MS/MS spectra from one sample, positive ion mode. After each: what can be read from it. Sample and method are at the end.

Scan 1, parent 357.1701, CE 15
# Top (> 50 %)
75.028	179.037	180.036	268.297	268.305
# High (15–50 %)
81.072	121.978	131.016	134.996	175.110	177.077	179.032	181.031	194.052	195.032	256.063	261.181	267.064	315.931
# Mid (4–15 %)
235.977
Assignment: Best ion formula, uncertain: C21H25O5+. A better scan would help confirm this. Some main peaks are unassigned, so the spectrum may be mixed. Eluted at 1100 s.

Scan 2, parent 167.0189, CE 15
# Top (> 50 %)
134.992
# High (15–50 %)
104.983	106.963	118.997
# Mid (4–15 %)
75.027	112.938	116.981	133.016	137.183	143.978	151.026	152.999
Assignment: Precursor loses CH4O to 134.992. Formula candidates: C5H11O2S2+ (score 0.69, explains 62%). Top candidate: [M+H]+ of C5H10O2S2. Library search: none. Eluted at 1114 s.

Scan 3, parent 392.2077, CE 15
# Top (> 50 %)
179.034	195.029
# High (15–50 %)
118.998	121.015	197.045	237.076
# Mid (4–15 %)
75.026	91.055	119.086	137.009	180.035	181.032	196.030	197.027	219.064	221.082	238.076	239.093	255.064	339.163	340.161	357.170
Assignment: Formula candidates: C21H30NO6+ (score 0.41, explains 84%). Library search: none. Eluted at 1105 s.

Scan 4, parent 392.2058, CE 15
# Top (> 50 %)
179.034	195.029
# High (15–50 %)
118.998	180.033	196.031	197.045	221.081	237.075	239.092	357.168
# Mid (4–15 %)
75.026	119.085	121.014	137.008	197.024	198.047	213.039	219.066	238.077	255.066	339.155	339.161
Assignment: Precursor loses H2O + NH3 to 357.168. Formula candidates: C21H30NO6+ (score 0.56, explains 85%). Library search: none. Eluted at 1115 s.

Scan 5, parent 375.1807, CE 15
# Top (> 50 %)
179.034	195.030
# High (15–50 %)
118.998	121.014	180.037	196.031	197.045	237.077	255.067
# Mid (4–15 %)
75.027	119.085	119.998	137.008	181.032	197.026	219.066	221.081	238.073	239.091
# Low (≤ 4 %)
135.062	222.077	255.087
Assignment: Best ion formula, uncertain: C21H27O6+. Another ion of the same compound would help confirm this. (p = 0.66). Eluted at 1112 s.

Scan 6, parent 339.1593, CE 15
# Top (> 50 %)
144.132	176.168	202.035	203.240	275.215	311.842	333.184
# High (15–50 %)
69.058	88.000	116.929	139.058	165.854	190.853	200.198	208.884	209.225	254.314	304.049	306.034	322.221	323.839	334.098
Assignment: Best ion formula, uncertain: C21H23O4+. Another ion of the same compound would help confirm this. Some main peaks are unassigned, so the spectrum may be mixed. Eluted at 1109 s.

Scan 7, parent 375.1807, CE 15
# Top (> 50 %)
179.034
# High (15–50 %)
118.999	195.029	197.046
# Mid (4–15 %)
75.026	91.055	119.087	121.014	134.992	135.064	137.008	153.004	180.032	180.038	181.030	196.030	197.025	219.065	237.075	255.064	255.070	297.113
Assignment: Best ion formula, uncertain: C21H27O6+. Another ion of the same compound would help confirm this. (p = 0.66). Eluted at 1111 s.

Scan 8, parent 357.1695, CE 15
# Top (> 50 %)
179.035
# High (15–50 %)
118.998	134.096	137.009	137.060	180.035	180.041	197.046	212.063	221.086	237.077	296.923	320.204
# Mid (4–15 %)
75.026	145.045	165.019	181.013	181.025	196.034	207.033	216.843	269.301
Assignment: Best ion formula, uncertain: C21H25O5+. Eluted at 1110 s.

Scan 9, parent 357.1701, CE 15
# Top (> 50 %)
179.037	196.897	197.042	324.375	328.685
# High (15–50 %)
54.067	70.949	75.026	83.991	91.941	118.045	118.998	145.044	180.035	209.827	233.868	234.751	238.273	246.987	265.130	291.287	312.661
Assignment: Best ion formula, uncertain: C21H25O5+. A better scan would help confirm this. Some main peaks are unassigned, so the spectrum may be mixed. Eluted at 1100 s.

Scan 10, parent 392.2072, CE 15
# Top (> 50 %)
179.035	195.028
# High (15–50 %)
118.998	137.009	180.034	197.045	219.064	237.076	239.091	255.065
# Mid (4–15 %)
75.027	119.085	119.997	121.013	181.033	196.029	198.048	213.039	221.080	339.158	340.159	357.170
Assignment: Precursor loses H2O + NH3 to 357.170. Formula candidates: C21H30NO6+ (score 0.51, explains 84%). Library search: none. Eluted at 1083 s.

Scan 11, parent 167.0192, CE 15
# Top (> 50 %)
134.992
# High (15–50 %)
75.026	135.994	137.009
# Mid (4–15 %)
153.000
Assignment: Precursor loses CH2O to 137.009, CH4O to 134.992. Formula: undetermined. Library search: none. Eluted at 1125 s.

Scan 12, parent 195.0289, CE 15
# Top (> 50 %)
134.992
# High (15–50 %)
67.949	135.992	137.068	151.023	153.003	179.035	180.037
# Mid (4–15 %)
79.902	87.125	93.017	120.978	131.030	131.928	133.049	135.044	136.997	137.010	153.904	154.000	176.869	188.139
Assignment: Formula: undetermined. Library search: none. Eluted at 1117 s.

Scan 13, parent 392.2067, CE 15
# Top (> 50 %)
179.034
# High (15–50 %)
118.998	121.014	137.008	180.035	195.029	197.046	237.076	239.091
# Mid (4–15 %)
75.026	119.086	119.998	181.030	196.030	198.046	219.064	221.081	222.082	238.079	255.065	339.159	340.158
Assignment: Formula: undetermined. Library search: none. Eluted at 1126 s.

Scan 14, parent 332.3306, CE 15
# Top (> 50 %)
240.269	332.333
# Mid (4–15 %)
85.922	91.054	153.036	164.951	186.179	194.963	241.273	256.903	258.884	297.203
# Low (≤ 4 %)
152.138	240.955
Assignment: [M]+ of C23H42N: Benzyl-dimethyl-tetradecylammonium, CCCCCCCCCCCCCC[N+](C)(C)Cc1ccccc1, or an isomer much like it. Class: Benzene and substituted derivatives. A better scan would help confirm this. (p = 0.92). Eluted at 1102 s.
Candidates, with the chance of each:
- 0.39 Benzyl-dimethyl-tetradecylammonium, CCCCCCCCCCCCCC[N+](C)(C)Cc1ccccc1 as [M]+
- 0.06 N-benzylhexadecan-1-amine, CCCCCCCCCCCCCCCCNCc1ccccc1 as [M+H]+
- 0.03 Piptamine(antibiotic), CCCCCCCCCCCCCCCN(C)Cc1ccccc1 as [M+H]+
- 0.52 not listed

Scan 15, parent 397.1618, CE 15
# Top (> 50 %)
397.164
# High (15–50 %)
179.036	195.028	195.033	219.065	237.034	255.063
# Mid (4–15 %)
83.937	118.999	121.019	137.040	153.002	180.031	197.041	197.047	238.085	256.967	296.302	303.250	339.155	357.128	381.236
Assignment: Formula: undetermined. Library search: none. Eluted at 1090 s.

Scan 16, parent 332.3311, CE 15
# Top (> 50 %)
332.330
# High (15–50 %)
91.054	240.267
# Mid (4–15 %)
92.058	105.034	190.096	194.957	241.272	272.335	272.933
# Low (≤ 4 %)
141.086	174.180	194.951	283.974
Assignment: Likely Benzyl-dimethyl-tetradecylammonium, CCCCCCCCCCCCCC[N+](C)(C)Cc1ccccc1 or a close isomer (C23H42N, [M]+). Class: Benzene and substituted derivatives. A better scan would help confirm this. (p = 0.89). Eluted at 1123 s.
Candidates, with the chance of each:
- 0.36 Benzyl-dimethyl-tetradecylammonium, CCCCCCCCCCCCCC[N+](C)(C)Cc1ccccc1 as [M]+
- 0.07 N-benzylhexadecan-1-amine, CCCCCCCCCCCCCCCCNCc1ccccc1 as [M+H]+
- 0.03 Piptamine(antibiotic), CCCCCCCCCCCCCCCN(C)Cc1ccccc1 as [M+H]+
- 0.54 not listed

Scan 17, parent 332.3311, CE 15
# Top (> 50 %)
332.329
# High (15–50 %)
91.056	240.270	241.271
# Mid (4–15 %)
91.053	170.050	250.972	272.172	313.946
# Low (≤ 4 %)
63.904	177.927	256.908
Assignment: Composition C23H42N+; not identified further. A better scan would help confirm this. Eluted at 1122 s.

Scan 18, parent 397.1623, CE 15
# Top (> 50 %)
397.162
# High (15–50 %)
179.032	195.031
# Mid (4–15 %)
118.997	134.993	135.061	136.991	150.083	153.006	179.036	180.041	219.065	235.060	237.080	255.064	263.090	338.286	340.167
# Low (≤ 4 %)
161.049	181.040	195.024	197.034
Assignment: Formula: undetermined. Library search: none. Eluted at 1110 s.

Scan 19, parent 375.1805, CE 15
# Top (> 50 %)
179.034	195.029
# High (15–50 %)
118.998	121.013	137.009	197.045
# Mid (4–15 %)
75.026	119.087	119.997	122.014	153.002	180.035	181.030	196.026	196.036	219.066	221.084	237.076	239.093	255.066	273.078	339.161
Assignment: Formula candidates: C22H23N4O2+ (score 0.32, explains 88%). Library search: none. Eluted at 1091 s.

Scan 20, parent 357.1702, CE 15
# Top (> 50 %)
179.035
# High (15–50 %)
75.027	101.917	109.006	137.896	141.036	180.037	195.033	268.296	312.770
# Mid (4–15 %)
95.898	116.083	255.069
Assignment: Best ion formula, uncertain: C21H25O5+. A better scan would help confirm this. Some main peaks are unassigned, so the spectrum may be mixed. Eluted at 1120 s.

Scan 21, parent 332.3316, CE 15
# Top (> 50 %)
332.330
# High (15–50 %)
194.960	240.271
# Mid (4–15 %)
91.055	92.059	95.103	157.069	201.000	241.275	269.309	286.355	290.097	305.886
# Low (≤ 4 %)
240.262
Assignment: Best ion formula, uncertain: C23H42N+. Eluted at 1091 s.

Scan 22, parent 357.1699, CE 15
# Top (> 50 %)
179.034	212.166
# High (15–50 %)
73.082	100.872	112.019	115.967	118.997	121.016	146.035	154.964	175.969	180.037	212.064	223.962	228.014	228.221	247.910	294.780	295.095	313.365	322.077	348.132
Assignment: Best ion formula, uncertain: C21H25O5+. Some main peaks are unassigned, so the spectrum may be mixed. Eluted at 1130 s.

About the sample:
Instrument: Waters SYNAPT G2-S
